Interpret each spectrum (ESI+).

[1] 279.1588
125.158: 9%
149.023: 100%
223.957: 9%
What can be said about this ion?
Ion C16H23O4+, likely [M+H]+ of C16H22O4; structure open. Retention 4645 s.
Peak assignments: 149.023 C8H5O3+
Chance of each structure for C16H22O4 [M+H]+: Dibutyl phthalate, CCCCOC(=O)c1ccccc1C(=O)OCCCC (30%) | Diisobutyl phthalate, CC(C)COC(=O)c1ccccc1C(=O)OCC(C)C (8%) | Octyl hydrogen phthalate, CCCCCCCCOC(=O)c1ccccc1C(=O)O (7%) | none of these (55%)

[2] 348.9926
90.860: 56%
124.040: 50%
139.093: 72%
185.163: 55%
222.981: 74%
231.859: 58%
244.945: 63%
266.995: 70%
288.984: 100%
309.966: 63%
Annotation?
Reads as inorganic or metal-containing ion. Retention 4751 s.

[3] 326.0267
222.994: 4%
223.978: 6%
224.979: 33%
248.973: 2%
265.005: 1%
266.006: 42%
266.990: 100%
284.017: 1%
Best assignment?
Tentative formulas, best first: C14H7F3NO5+ 0.33. Precursor loses C2H4O2 to 266.006. Retention 4744 s.

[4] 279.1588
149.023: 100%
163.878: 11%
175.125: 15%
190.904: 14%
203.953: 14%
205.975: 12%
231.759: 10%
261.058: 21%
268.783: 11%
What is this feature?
Ion C16H23O4+, likely [M+H]+ of C16H22O4; structure open. Retention 4775 s.

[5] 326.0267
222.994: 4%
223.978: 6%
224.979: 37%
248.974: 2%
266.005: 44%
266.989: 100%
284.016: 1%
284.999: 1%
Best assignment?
Tentative formulas, best first: C14H7F3NO5+ 0.35. Precursor loses C2H4O2 to 266.005. Retention 4807 s.

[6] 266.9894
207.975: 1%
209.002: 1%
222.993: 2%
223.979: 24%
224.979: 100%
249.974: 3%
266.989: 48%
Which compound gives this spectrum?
Reads as inorganic or metal-containing ion. Retention 4771 s.

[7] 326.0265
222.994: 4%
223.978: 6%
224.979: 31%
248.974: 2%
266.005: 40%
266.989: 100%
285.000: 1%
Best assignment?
Tentative formulas, best first: C14H7F3NO5+ 0.31. Precursor loses C2H4O2 to 266.005. Retention 4618 s.

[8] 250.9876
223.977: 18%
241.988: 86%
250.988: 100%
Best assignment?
Reads as inorganic or metal-containing ion. Retention 4683 s.

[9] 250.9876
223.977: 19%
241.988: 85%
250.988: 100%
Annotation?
Reads as inorganic or metal-containing ion. Retention 4621 s.

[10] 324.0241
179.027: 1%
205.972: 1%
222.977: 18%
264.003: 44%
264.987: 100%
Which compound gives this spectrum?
Tentative formulas, best first: C11H12NNaO7P+ 0.44. Precursor loses C2H4O2 to 264.003. Retention 4782 s.

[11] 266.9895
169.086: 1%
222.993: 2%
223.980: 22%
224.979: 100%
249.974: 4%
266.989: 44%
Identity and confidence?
Reads as inorganic or metal-containing ion. Retention 4632 s.

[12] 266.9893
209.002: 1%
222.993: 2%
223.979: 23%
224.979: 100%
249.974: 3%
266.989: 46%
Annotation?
Reads as inorganic or metal-containing ion. Retention 4708 s.

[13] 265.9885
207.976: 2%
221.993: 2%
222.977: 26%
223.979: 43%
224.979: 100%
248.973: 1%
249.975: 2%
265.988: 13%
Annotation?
Reads as inorganic or metal-containing ion. Retention 4648 s.

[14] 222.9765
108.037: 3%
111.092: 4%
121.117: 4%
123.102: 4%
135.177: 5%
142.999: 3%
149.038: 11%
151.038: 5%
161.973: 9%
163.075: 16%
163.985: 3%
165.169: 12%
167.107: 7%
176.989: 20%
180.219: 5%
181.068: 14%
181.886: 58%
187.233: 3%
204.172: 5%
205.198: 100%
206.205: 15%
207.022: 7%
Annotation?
Reads as inorganic or metal-containing ion. This scan alone may not settle the call. Retention 4734 s.

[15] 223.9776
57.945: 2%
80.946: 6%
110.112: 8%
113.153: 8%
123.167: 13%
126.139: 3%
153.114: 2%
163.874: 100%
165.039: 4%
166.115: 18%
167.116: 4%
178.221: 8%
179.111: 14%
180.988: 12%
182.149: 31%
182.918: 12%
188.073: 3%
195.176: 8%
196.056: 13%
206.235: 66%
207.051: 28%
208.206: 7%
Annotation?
Reads as inorganic or metal-containing ion. This scan alone may not settle the call. Retention 4815 s.

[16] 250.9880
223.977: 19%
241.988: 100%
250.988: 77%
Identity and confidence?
Reads as inorganic or metal-containing ion. This scan alone may not settle the call. Retention 4748 s.

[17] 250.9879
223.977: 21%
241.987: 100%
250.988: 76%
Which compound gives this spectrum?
Reads as inorganic or metal-containing ion. Retention 4811 s.

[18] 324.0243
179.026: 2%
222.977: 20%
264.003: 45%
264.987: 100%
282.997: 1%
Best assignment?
Tentative formulas, best first: C11H12NNaO7P+ 0.30. Precursor loses C2H4O2 to 264.003. Retention 4720 s.

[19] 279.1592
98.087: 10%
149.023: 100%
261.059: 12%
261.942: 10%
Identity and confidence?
Ion C16H23O4+, likely [M+H]+ of C16H22O4; structure open. Retention 4838 s.
Peak assignments: 149.023 C8H5O3+
Chance of each structure for C16H22O4 [M+H]+: Diisobutyl phthalate, CC(C)COC(=O)c1ccccc1C(=O)OCC(C)C (30%) | Dibutyl phthalate, CCCCOC(=O)c1ccccc1C(=O)OCCCC (6%) | Octyl hydrogen phthalate, CCCCCCCCOC(=O)c1ccccc1C(=O)O (6%) | 2-Methyl butyl propyl phthalate, CCCOC(=O)c1ccccc1C(=O)OCC(C)CC (3%) | none of these (55%)

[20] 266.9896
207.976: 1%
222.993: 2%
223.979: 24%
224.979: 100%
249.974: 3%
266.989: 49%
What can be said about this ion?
Reads as inorganic or metal-containing ion. Retention 4834 s.

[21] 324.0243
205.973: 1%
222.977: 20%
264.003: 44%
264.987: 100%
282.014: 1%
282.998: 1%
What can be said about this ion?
Tentative formulas, best first: C8H16KNO8P+ 0.73. Top candidate: [M+K]+ of C8H16NO8P. If C8H16KNO8P+: fragment formulas: 264.987 C6H11KO7P+, 264.003 C6H12KNO6P+, 222.977 C4H9KO6P+. Precursor loses C2H4O2 to 264.003. Retention 4845 s.

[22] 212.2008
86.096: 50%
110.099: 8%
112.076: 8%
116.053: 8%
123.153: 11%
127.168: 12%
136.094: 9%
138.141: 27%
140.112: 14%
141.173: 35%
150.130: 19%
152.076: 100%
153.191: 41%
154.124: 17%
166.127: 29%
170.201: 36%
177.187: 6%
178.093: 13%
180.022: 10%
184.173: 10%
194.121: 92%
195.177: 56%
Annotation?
Ion C13H26NO+, likely [M+H]+ of C13H25NO; structure open. Much of the strong signal is not assigned to this ion. Retention 4688 s.

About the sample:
Organism or sample type: Homo sapiens
Instrument: LTQ Orbitrap Velos
Method: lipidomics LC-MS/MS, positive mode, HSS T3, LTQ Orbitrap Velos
Time: 0 h
Material: primary lung fibroblasts
Treatment: icMERS-CoV infection
Title: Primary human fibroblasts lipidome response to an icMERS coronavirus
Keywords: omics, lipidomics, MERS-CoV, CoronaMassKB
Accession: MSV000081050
